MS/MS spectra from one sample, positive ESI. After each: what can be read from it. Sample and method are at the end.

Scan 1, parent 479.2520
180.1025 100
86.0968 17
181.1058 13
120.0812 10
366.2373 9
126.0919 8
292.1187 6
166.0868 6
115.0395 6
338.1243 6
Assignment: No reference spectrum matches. No confident formula. By mass alone: 166.0868 C9H12NO2+, 126.0919 C7H12NO+, 120.0812 C8H10N+, 115.0395 C5H7O3+, 86.0968 C5H12N+.

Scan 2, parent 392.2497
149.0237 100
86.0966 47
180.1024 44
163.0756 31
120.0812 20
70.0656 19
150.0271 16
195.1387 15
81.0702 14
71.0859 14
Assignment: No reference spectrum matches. No confident formula. By mass alone: 120.0812 C8H10N+, 86.0966 C5H12N+, 81.0702 C6H9+, 71.0859 C5H11+, 70.0656 C4H8N+.

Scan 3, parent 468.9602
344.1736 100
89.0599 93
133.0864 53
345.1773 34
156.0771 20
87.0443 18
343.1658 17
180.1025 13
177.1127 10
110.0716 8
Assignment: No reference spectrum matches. No confident formula. By mass alone: 156.0771 C6H10N3O2+, 133.0864 C6H13O3+, 110.0716 C5H8N3+, 89.0599 C4H9O2+, 87.0443 C4H7O2+.
